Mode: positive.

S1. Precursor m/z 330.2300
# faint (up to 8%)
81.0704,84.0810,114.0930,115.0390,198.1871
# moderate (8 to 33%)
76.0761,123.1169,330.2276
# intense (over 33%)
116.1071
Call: Formula candidates: C16H33N3O2P+, score 0.52. The first would be C16H32N3O2P as [M+H]+. Fragments with one fitting formula: 123.1169 C9H15+, 116.1071 C6H14NO+, 81.0704 C6H9+, 76.0761 C3H10NO+. RT 2.6 min.

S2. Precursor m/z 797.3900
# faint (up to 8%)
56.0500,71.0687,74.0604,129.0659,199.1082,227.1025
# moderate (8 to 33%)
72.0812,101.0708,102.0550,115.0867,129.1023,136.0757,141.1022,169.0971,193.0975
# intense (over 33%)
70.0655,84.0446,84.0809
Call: Fragments with one fitting formula: 169.0971 C8H13N2O2+, 141.1022 C7H13N2O+, 136.0757 C8H10NO+, 129.1023 C6H13N2O+, 115.0867 C5H11N2O+, 102.0550 C4H8NO2+, 101.0708 C4H9N2O+, 84.0809 C5H10N+, 84.0446 C4H6NO+, 74.0604 C3H8NO+, 72.0812 C4H10N+, 70.0655 C4H8N+, 56.0500 C3H6N+. Often a marker: 84.0809 (lysine or pipecolate immonium), 84.0446 (glutamate or glutamine fragment), 70.0655 (proline immonium); isomers are possible. RT 2.6 min.

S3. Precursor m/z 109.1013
# faint (up to 8%)
55.0548,60.9020,64.9427,67.9354,69.0703 [C5H9+],72.9373,79.0546 [C6H7+],82.0140,86.0067,90.9481,92.9183
# moderate (8 to 33%)
77.9990,100.0245,105.0034
# intense (over 33%)
67.0546 [C5H7+],81.0701 [C6H9+],87.0042,109.1013 [precursor]
Call: The ion is C8H13+. A better scan would help confirm this. (p = 0.98). RT 2.7 min.

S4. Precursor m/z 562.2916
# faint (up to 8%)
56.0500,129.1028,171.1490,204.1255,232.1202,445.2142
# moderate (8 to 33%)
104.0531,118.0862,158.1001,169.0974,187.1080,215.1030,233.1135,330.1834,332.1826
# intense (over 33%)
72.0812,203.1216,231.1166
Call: Fragments with one fitting formula: 169.0974 C8H13N2O2+, 118.0862 C5H12NO2+, 72.0812 C4H10N+. RT 2.9 min.

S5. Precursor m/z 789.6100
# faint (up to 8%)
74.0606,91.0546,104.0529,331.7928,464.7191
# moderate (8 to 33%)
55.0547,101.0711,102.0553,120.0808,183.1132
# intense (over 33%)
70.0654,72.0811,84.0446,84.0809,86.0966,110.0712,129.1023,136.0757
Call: Fragments with one fitting formula: 136.0757 C8H10NO+, 129.1023 C6H13N2O+, 120.0808 C8H10N+, 110.0712 C5H8N3+, 102.0553 C4H8NO2+, 101.0711 C4H9N2O+, 91.0546 C7H7+, 86.0966 C5H12N+, 84.0809 C5H10N+, 84.0446 C4H6NO+, 74.0606 C3H8NO+, 72.0811 C4H10N+, 70.0654 C4H8N+, 55.0547 C4H7+. Often a marker: 136.0757 (tyrosine immonium), 120.0808 (phenylalanine immonium), 110.0712 (histidine immonium); isomers are possible. RT 3.9 min.

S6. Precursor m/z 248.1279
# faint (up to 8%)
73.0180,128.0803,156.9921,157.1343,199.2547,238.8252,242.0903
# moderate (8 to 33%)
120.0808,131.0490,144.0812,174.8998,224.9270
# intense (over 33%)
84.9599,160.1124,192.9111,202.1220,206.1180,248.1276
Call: Precursor loses C2H2O to 206.1180, CH2O2 to 202.1220. Fragments with one fitting formula: 160.1124 C11H14N+, 144.0812 C10H10N+, 120.0808 C8H10N+. Often a marker: 120.0808 (phenylalanine immonium); isomers are possible. RT 4.0 min.

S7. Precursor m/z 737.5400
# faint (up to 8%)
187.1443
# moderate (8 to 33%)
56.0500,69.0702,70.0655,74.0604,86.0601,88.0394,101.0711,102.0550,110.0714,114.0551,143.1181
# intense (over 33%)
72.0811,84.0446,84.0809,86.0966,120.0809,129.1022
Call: Fragments with one fitting formula: 143.1181 C7H15N2O+, 129.1022 C6H13N2O+, 120.0809 C8H10N+, 114.0551 C5H8NO2+, 110.0714 C5H8N3+, 102.0550 C4H8NO2+, 101.0711 C4H9N2O+, 88.0394 C3H6NO2+, 86.0966 C5H12N+, 86.0601 C4H8NO+, 84.0809 C5H10N+, 84.0446 C4H6NO+, 74.0604 C3H8NO+, 72.0811 C4H10N+, 70.0655 C4H8N+, 69.0702 C5H9+, 56.0500 C3H6N+. Often a marker: 120.0809 (phenylalanine immonium), 110.0714 (histidine immonium), 86.0966 (leucine or isoleucine immonium); isomers are possible. RT 4.2 min.

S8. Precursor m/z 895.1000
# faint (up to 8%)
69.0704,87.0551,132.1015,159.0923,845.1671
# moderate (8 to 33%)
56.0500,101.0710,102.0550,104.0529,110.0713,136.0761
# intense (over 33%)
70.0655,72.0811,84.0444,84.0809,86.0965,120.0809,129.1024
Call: Fragments with one fitting formula: 159.0923 C10H11N2+, 136.0761 C8H10NO+, 132.1015 C6H14NO2+, 129.1024 C6H13N2O+, 120.0809 C8H10N+, 110.0713 C5H8N3+, 102.0550 C4H8NO2+, 101.0710 C4H9N2O+, 87.0551 C3H7N2O+, 86.0965 C5H12N+, 84.0809 C5H10N+, 84.0444 C4H6NO+, 72.0811 C4H10N+, 70.0655 C4H8N+, 69.0704 C5H9+, 56.0500 C3H6N+. Often a marker: 136.0761 (tyrosine immonium), 120.0809 (phenylalanine immonium), 110.0713 (histidine immonium); isomers are possible. RT 4.2 min.

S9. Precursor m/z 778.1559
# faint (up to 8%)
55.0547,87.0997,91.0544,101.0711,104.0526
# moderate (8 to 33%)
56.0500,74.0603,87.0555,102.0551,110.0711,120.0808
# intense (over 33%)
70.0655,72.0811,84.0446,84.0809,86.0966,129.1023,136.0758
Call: Fragments with one fitting formula: 136.0758 C8H10NO+, 129.1023 C6H13N2O+, 120.0808 C8H10N+, 110.0711 C5H8N3+, 102.0551 C4H8NO2+, 91.0544 C7H7+, 87.0555 C3H7N2O+, 86.0966 C5H12N+, 84.0809 C5H10N+, 84.0446 C4H6NO+, 74.0603 C3H8NO+, 72.0811 C4H10N+, 70.0655 C4H8N+, 56.0500 C3H6N+, 55.0547 C4H7+. Often a marker: 136.0758 (tyrosine immonium), 120.0808 (phenylalanine immonium), 110.0711 (histidine immonium); isomers are possible. RT 4.5 min.

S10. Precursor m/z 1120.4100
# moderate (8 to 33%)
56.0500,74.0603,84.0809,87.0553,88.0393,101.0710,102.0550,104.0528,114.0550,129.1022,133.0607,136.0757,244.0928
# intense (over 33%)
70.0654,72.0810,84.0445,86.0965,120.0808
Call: Fragments with one fitting formula: 136.0757 C8H10NO+, 129.1022 C6H13N2O+, 120.0808 C8H10N+, 114.0550 C5H8NO2+, 102.0550 C4H8NO2+, 101.0710 C4H9N2O+, 88.0393 C3H6NO2+, 87.0553 C3H7N2O+, 86.0965 C5H12N+, 84.0809 C5H10N+, 84.0445 C4H6NO+, 74.0603 C3H8NO+, 72.0810 C4H10N+, 70.0654 C4H8N+, 56.0500 C3H6N+. Often a marker: 136.0757 (tyrosine immonium), 120.0808 (phenylalanine immonium), 86.0965 (leucine or isoleucine immonium); isomers are possible. RT 4.7 min.

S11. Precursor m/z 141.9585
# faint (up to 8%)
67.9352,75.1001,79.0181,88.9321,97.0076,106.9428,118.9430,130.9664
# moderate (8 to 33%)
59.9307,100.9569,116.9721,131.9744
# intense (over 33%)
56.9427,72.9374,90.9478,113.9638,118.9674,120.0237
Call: Reads as inorganic or metal-containing ion. (p = 0.80). RT 5.0 min.

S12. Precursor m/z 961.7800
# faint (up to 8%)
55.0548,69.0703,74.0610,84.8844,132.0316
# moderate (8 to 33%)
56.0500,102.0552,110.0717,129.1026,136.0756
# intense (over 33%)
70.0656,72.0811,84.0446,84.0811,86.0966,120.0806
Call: Fragments with one fitting formula: 136.0756 C8H10NO+, 129.1026 C6H13N2O+, 120.0806 C8H10N+, 110.0717 C5H8N3+, 102.0552 C4H8NO2+, 86.0966 C5H12N+, 84.0811 C5H10N+, 84.0446 C4H6NO+, 72.0811 C4H10N+, 70.0656 C4H8N+, 69.0703 C5H9+, 56.0500 C3H6N+, 55.0548 C4H7+. Often a marker: 120.0806 (phenylalanine immonium), 86.0966 (leucine or isoleucine immonium), 84.0811 (lysine or pipecolate immonium); isomers are possible. RT 5.1 min.

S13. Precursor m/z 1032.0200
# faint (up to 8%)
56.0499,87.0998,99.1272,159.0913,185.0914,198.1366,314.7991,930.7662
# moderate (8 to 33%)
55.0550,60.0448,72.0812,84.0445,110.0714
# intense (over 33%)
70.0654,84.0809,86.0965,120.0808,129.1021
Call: Fragments with one fitting formula: 159.0913 C10H11N2+, 129.1021 C6H13N2O+, 120.0808 C8H10N+, 110.0714 C5H8N3+, 86.0965 C5H12N+, 84.0809 C5H10N+, 84.0445 C4H6NO+, 72.0812 C4H10N+, 70.0654 C4H8N+, 60.0448 C2H6NO+, 56.0499 C3H6N+. Often a marker: 120.0808 (phenylalanine immonium), 86.0965 (leucine or isoleucine immonium), 84.0809 (lysine or pipecolate immonium); isomers are possible. RT 5.2 min.

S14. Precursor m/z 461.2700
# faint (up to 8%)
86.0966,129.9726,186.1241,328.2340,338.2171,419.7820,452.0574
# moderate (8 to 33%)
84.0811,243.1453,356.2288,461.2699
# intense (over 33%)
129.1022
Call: Fragments with one fitting formula: 129.1022 C6H13N2O+, 84.0811 C5H10N+. Often a marker: 84.0811 (lysine or pipecolate immonium); isomers are possible. RT 5.4 min.

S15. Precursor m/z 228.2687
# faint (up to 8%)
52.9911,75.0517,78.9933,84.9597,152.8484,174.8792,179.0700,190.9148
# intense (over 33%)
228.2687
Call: Tentative composition C15H34N+. RT 5.4 min.

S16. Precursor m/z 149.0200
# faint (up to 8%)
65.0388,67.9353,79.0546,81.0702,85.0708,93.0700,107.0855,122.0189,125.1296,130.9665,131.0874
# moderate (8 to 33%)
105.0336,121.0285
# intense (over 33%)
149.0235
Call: Fragments with one fitting formula: 65.0388 C5H5+. RT 5.9 min.

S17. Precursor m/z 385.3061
# faint (up to 8%)
57.0703 [C4H9+],83.0608 [C4H7N2+],145.8217
# moderate (8 to 33%)
147.0769 [C5H11N2O3+],368.2623
# intense (over 33%)
129.0660 [C5H9N2O2+],130.0500 [C5H8NO3+]
Call: Likely Gln-C16:0, CCCCCCCCCCCCCCCC(=O)NC(CCC(N)=O)C(=O)O or a close isomer (C21H40N2O4, [M+H]+). Class: Carboxylic acids and derivatives. (p = 0.85). RT 6.7 min.
Possible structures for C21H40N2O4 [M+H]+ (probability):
Gln-C16:0, CCCCCCCCCCCCCCCC(=O)NC(CCC(N)=O)C(=O)O (85%)
something else (15%)

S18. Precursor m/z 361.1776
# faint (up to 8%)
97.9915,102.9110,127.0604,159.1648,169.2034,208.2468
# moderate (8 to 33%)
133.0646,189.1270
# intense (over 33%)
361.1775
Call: Tentative composition C22H26NaO3+. RT 7.3 min.

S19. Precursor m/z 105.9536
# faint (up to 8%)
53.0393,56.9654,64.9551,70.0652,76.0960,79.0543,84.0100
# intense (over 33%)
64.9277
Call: Reads as inorganic or metal-containing ion. (p = 0.80). RT 7.4 min.

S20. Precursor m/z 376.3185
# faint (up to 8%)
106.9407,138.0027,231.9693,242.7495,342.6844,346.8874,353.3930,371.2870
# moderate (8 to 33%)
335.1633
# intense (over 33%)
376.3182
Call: The ion is C22H43NNaO2+. Another ion of the same compound would help confirm this. RT 7.9 min.

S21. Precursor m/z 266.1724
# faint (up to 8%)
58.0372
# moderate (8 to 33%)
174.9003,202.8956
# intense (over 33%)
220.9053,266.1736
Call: Reads as inorganic or metal-containing ion. A better scan would help confirm this. (p = 0.78). RT 8.2 min.

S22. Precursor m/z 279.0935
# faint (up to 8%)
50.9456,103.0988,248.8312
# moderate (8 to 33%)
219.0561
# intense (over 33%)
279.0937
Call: The ion is C18H16OP+. A better scan would help confirm this. RT 9.0 min.

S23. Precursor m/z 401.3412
# faint (up to 8%)
71.0855 [C5H11+],83.0856 [C6H11+],97.1014 [C7H13+],111.1180,124.8746,154.8345,175.1118 [C12H15O+],365.3205 [C27H41+]
# moderate (8 to 33%)
81.0702 [C6H9+],95.0854 [C7H11+],109.1013 [C8H13+],135.1162 [C10H15+],159.1169 [C12H15+]
# intense (over 33%)
401.3417 [precursor]
Call: [M+H]+ of C27H44O2; a weak lead is 7-Oxocholesterol, CC(C)CCCC(C)C1CCC2C3C(=O)C=C4CC(O)CCC4(C)C3CCC12C or something close to it. Class: Steroids and steroid derivatives. (p = 0.70). RT 10.1 min.
Possible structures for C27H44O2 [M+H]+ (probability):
7-Oxocholesterol, CC(C)CCCC(C)C1CCC2C3C(=O)C=C4CC(O)CCC4(C)C3CCC12C (41%)
CC(C)CCCC(C)C1CCC2C3C(=O)C4OC45CCCCC5(C)C3CCC12C (6%)
7-Dehydrocholesterol 5,6-oxide, CC(C)CCCC(C)C1CCC2C3=CC4OC45CC(O)CCC5(C)C3CCC21C (4%)
something else (49%)

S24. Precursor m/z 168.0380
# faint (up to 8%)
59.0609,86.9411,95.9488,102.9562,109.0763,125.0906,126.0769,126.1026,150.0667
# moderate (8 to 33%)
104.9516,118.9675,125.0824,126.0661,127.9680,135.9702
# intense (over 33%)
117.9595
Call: Unknown. RT 11.7 min.

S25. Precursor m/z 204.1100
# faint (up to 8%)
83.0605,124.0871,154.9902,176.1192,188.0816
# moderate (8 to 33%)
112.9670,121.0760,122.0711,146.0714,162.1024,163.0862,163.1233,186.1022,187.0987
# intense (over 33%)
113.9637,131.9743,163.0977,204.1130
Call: Fragments with one fitting formula: 163.0977 C8H11N4+, 162.1024 C9H12N3+, 146.0714 C8H8N3+, 124.0871 C6H10N3+, 122.0711 C6H8N3+, 121.0760 C7H9N2+. RT 11.7 min.

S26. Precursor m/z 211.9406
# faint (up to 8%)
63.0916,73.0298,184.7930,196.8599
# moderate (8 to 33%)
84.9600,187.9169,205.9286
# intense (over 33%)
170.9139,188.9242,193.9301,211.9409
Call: Reads as inorganic or metal-containing ion. (p = 0.80). RT 12.4 min.

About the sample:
Sample origin: Mus musculus
Acquired on: Q Exactive
Preparation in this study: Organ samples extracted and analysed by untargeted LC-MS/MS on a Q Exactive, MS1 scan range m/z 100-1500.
Sex: female
Study: ABX 3D Mouse Plates 22-28
